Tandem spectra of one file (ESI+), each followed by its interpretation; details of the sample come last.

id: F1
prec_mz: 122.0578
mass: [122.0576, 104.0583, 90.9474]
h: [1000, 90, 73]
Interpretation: Tentative composition C5H9NNaO+. This ion alone may not settle the call. Elutes at 0.6 min.

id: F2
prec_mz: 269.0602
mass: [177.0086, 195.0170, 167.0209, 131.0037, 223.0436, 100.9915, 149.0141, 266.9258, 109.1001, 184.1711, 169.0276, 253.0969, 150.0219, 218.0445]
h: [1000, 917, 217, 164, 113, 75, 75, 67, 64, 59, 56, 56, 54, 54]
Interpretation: Likely metal adduct ion. Confidence 0.63. Elutes at 1.5 min.

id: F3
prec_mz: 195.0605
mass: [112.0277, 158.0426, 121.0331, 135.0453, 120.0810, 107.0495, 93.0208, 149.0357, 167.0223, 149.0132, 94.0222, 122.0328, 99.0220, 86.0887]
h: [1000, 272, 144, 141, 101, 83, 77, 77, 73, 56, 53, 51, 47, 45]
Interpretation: Small ions: 120.0810 C8H10N+, 107.0495 C7H7O+. Elutes at 2.7 min.

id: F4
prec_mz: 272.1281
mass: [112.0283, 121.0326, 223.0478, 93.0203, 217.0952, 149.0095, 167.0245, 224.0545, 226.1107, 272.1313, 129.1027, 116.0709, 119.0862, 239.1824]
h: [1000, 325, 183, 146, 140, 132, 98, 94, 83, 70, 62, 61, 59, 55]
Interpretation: Tentative composition C16H18NO3+. Much of the strong signal is not assigned to this ion. Elutes at 3.3 min.

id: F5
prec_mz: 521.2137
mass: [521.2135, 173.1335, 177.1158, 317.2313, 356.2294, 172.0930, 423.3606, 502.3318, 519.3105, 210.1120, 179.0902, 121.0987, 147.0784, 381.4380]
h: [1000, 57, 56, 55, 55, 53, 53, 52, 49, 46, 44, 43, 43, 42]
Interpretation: Ion formula C28H34NaO8+; adduct and structure open. This ion alone may not settle the call. Elutes at 4.5 min.

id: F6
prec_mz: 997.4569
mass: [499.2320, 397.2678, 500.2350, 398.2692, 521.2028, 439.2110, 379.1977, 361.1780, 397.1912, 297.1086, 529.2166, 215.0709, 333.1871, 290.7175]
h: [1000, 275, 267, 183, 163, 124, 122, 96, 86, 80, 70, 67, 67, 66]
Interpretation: Tentatively CC(=O)OC1CC(=O)C2(C)C(CC(=O)C3(C)C2CCC2(C)C(c4ccoc4)OC(=O)C4OC423)C1(C)C or a related isomer (C28H34O8, [2M+H]+). This ion alone may not settle the call. Confidence 0.53. Elutes at 4.5 min.
Peak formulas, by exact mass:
215.0709 C13H11O3+
379.1977 C17H31O9+
439.2110 C26H31O6+
499.2320 C28H35O8+

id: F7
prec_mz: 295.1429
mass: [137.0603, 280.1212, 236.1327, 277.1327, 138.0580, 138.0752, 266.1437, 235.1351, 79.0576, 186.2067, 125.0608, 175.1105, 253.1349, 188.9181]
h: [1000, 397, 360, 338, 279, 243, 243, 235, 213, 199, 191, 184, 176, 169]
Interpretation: Mass differences fit H2O to 277.1327. Small ions: 137.0603 C8H9O2+. Elutes at 4.5 min.

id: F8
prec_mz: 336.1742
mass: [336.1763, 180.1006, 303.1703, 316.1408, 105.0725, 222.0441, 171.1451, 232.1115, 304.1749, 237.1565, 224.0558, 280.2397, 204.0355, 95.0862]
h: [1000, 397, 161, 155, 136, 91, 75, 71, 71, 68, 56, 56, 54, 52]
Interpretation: Small ions: 95.0862 C7H11+. Elutes at 4.8 min.

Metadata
Sample origin: Homo sapiens
Instrument: maXis
Study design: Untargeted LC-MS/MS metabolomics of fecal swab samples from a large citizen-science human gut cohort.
Material: feces
Clinical group: unhealthy (not otherwise specified)
Extract: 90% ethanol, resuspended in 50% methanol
Project: AmericanGut3K dataset
Keywords: Fecal
Repository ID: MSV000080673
